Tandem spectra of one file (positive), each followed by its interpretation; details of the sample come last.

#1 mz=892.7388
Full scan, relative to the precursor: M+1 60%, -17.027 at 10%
msms = [(597.487, 100), (67.055, 65, "C5H7+"), (81.070, 65, "C6H9+"), (95.086, 62, "C7H11+"), (93.070, 50, "C7H9+"), (595.470, 48), (121.102, 41, "C9H13+"), (79.055, 39, "C6H7+"), (107.086, 31, "C8H11+"), (109.102, 30, "C8H13+"), (135.117, 29, "C10H15+"), (91.055, 24, "C7H7+"), (105.070, 23, "C8H9+"), (119.085, 23, "C9H11+"), (123.117, 20, "C9H15+"), (261.221, 20), (147.117, 19, "C11H15+"), (599.503, 19), (161.133, 18, "C12H17+"), (337.273, 18), (163.148, 17, "C12H19+"), (133.101, 17, "C10H13+"), (159.117, 16, "C12H15+"), (69.070, 16, "C5H9+"), (131.086, 15, "C10H11+"), (173.133, 15, "C13H17+"), (175.148, 14), (263.238, 14, "C18H31O+")]
Best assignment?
Composition C57H98NO6+; not identified further. Confidence 1.00. Eluted at 13.2 min.

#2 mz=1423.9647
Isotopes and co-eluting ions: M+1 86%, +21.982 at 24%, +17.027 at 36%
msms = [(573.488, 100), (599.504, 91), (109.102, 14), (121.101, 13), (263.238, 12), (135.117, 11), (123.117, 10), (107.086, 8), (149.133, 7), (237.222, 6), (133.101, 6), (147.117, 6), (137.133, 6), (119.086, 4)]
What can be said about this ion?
Composition C79H141O17P2+; not identified further. Some main peaks are unassigned, so the spectrum may be mixed. Eluted at 13.2 min.

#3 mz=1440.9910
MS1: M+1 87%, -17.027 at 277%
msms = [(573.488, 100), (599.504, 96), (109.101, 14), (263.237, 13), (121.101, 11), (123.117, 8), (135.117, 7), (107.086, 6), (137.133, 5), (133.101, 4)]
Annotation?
Ion formula probably C79H144NO17P2+. Some main peaks are unassigned, so the spectrum may be mixed. Eluted at 13.2 min.

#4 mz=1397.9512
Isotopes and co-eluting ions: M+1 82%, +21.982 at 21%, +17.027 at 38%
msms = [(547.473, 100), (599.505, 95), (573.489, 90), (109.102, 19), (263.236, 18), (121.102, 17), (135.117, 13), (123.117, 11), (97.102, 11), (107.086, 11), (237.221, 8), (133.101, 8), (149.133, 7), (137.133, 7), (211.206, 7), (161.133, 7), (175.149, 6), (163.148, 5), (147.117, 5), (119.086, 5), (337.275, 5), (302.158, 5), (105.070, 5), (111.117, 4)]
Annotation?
Composition C77H139O17P2+; not identified further. Some main peaks are unassigned, so the spectrum may be mixed. Eluted at 13.2 min.

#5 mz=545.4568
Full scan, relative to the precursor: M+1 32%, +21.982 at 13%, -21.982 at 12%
msms = [(81.070, 100, "C6H9+"), (545.458, 93, "C35H61O4+ precursor"), (95.086, 80, "C7H11+"), (67.055, 73, "C5H7+"), (109.101, 57, "C8H13+"), (121.101, 53, "C9H13+"), (69.071, 50, "C5H9+"), (83.086, 47, "C6H11+"), (135.117, 34, "C10H15+"), (93.070, 31, "C7H9+"), (97.102, 27, "C7H13+"), (123.117, 25, "C9H15+"), (79.055, 24, "C6H7+"), (55.055, 23, "C4H7+"), (107.086, 22, "C8H11+"), (57.071, 18, "C4H9+"), (99.081, 13, "C6H11O+"), (133.101, 12, "C10H13+"), (191.179, 11, "C14H23+"), (263.238, 11, "C18H31O+"), (149.133, 11, "C11H17+"), (209.190, 11, "C14H25O+"), (111.081, 11, "C7H11O+"), (111.117, 10, "C8H15+"), (119.086, 10, "C9H11+"), (91.055, 10, "C7H7+"), (71.086, 9, "C5H11+"), (85.102, 9, "C6H13+")]
What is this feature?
Ion formula probably C35H61O4+. Confidence 0.70. Eluted at 13.3 min.

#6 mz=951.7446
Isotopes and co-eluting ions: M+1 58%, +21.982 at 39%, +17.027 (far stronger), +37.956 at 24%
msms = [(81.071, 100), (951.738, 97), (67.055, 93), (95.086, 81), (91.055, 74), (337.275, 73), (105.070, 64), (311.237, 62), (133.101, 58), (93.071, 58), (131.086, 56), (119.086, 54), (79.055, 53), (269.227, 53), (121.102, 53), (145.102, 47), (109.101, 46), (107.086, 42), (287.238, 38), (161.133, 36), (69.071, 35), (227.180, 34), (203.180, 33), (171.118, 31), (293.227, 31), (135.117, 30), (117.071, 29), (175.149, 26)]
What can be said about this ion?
Small ions: 171.118 C13H15+, 161.133 C12H17+, 145.102 C11H13+, 135.117 C10H15+, 133.101 C10H13+, 131.086 C10H11+, 121.102 C9H13+, 119.086 C9H11+, 117.071 C9H9+, 109.101 C8H13+, 107.086 C8H11+, 105.070 C8H9+, 95.086 C7H11+, 93.071 C7H9+, 91.055 C7H7+, 81.071 C6H9+, 79.055 C6H7+, 69.071 C5H9+, 67.055 C5H7+. Commonly read as 91.055 (benzyl or tropylium), though other structures fit. Eluted at 13.3 min.

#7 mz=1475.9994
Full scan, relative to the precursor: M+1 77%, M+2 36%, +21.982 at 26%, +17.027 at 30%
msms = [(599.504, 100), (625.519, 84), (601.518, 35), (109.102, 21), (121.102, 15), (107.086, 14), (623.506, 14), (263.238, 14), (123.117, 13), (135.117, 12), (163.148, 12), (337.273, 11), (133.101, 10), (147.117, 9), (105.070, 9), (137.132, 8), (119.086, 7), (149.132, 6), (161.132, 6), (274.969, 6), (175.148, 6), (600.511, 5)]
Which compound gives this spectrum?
Ion formula probably C83H145O17P2+. Some main peaks are unassigned, so the spectrum may be mixed. Eluted at 13.4 min.

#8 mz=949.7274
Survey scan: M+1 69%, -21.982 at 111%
msms = [(949.727, 100, "C61H98NaO6+ precursor"), (669.487, 26), (621.486, 15, "C39H66NaO4+"), (647.504, 7), (599.501, 7, "C37H68NaO4+"), (81.071, 7, "C6H9+"), (67.055, 6, "C5H7+"), (95.086, 6, "C7H11+"), (351.229, 5, "C22H32NaO2+"), (93.070, 3, "C7H9+"), (91.055, 3, "C7H7+"), (105.070, 3, "C8H9+"), (302.208, 2), (109.102, 2, "C8H13+"), (69.071, 2, "C5H9+"), (121.102, 2, "C9H13+"), (79.055, 2, "C6H7+"), (147.117, 2, "C11H15+"), (107.086, 2, "C8H11+"), (83.086, 2, "C6H11+"), (133.102, 2, "C10H13+"), (161.133, 2, "C12H17+"), (530.449, 1), (123.117, 1, "C9H15+"), (119.086, 1, "C9H11+"), (263.235, 1, "C16H32NaO+"), (135.118, 1, "C10H15+"), (380.152, 1)]
Identity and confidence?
Ion formula probably C61H98NaO6+. Eluted at 13.4 min.

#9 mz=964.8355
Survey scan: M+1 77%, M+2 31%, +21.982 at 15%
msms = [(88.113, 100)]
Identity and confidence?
Ion formula probably C62H110NO6+. Confidence 0.59. Eluted at 13.4 min.

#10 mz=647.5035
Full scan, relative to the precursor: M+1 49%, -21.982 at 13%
msms = [(81.070, 100, "C6H9+"), (95.086, 100, "C7H11+"), (67.055, 95, "C5H7+"), (91.055, 69, "C7H7+"), (93.070, 63, "C7H9+"), (647.504, 58, "C43H67O4+ precursor"), (79.055, 56, "C6H7+"), (119.086, 39, "C9H11+"), (105.070, 37, "C8H9+"), (131.086, 37, "C10H11+"), (109.102, 36, "C8H13+"), (107.086, 33, "C8H11+"), (69.071, 32, "C5H9+"), (133.101, 30, "C10H13+"), (117.070, 30, "C9H9+"), (121.101, 26, "C9H13+"), (55.055, 23, "C4H7+"), (123.117, 21, "C9H15+"), (145.101, 21, "C11H13+"), (147.117, 18, "C11H15+"), (337.273, 16), (129.070, 16, "C10H9+"), (83.086, 15, "C6H11+"), (161.132, 15), (135.117, 14, "C10H15+"), (159.117, 13, "C12H15+"), (157.101, 11, "C12H13+"), (143.086, 11, "C11H11+")]
Annotation?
Ion C43H67O4+, likely [M+H-H2O]+ of C43H68O5; structure open. Confidence 0.88. Eluted at 13.4 min.

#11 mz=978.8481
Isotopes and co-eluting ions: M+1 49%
msms = [(102.128, 100, "C6H16N+")]
Best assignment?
Ion formula probably C63H112NO6+. Confidence 0.69. Eluted at 13.4 min.

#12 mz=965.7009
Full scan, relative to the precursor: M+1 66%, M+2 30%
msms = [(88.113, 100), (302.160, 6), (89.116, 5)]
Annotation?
Composition C61H98KO6+; not identified further. This ion alone may not settle the call. Some main peaks are unassigned, so the spectrum may be mixed. Eluted at 13.4 min.

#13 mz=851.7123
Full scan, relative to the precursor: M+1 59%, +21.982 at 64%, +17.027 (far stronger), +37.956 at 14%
msms = [(851.711, 100, "C55H95O6+ precursor"), (81.071, 99, "C6H9+"), (95.086, 95, "C7H11+"), (67.055, 75, "C5H7+"), (261.221, 74, "C18H29O+"), (214.851, 59), (83.086, 58, "C6H11+"), (121.101, 58, "C9H13+"), (109.101, 51, "C8H13+"), (69.070, 50, "C5H9+"), (597.485, 46), (93.070, 42, "C7H9+"), (135.117, 41, "C10H15+"), (571.468, 39), (107.086, 38, "C8H11+"), (133.101, 38, "C10H13+"), (214.873, 37), (97.102, 34, "C7H13+"), (79.055, 32, "C6H7+"), (147.117, 31, "C11H15+"), (161.132, 30), (523.451, 28, "C36H59O2+"), (149.132, 28, "C11H17+"), (259.206, 27, "C18H27O+"), (311.257, 26), (123.117, 26, "C9H15+"), (573.485, 26), (214.831, 26)]
Best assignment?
Ion C55H95O6+, likely [M+H]+ of C55H94O6; structure open. Confidence 0.84. Eluted at 13.5 min.

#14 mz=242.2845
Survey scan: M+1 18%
msms = [(242.285, 100, "C16H36N+ precursor"), (142.159, 3, "C9H20N+ (C7H16 lost)"), (186.222, 2, "C12H28N+ (C4H8 lost)"), (184.206, 1, "C12H26N+ (C4H10 lost)")]
What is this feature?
[M]+ of C16H36N; probably Tetrabutylammonium, CCCC[N+](CCCC)(CCCC)CCCC or a near isomer. Likely class: Organonitrogen compounds. Confidence 0.88. Eluted at 13.5 min.
Structure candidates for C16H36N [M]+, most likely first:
- Tetrabutylammonium, CCCC[N+](CCCC)(CCCC)CCCC: 48%
- not listed: 52%

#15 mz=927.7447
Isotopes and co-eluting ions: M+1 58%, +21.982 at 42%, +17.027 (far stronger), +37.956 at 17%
msms = [(927.747, 100, "C61H99O6+ precursor"), (95.086, 84, "C7H11+"), (81.071, 80, "C6H9+"), (311.237, 69, "C22H31O+"), (67.055, 60, "C5H7+"), (599.505, 53, "C39H67O4+"), (293.227, 48, "C22H29+"), (79.055, 46, "C6H7+"), (93.071, 42, "C7H9+"), (109.102, 40, "C8H13+"), (121.102, 39, "C9H13+"), (107.086, 38, "C8H11+"), (69.071, 36, "C5H9+"), (133.101, 32, "C10H13+"), (337.274, 31, "C21H37O3+"), (123.118, 30, "C9H15+"), (131.086, 29, "C10H11+"), (171.117, 28, "C13H15+"), (227.180, 28, "C17H23+"), (135.117, 27, "C10H15+"), (91.055, 27, "C7H7+"), (147.118, 25, "C11H15+"), (161.133, 25, "C12H17+"), (119.086, 25, "C9H11+"), (83.086, 24, "C6H11+"), (117.071, 23, "C9H9+"), (185.133, 22, "C14H17+"), (159.117, 21, "C12H15+")]
Best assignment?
Ion formula probably C61H99O6+. Eluted at 13.5 min.

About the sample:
Sample origin: Mus musculus
Acquired on: Thermo Q Exactive HF-X Orbitrap
This injection: material: liver; genotype: p53 K316P mutant; strain: C57BL/6J; extract: water/methanol/MTBE liquid-liquid partition; method: reversed phase C18 lipidomics, positive/negative switching; chromatography: Reversed phase; Acquity BEH C18 (100 x 2.1mm, 1.7um)
Data set: p53 K316P mutation results in increased liver triglyceride levels and increased rates of de novo lipogenesis.
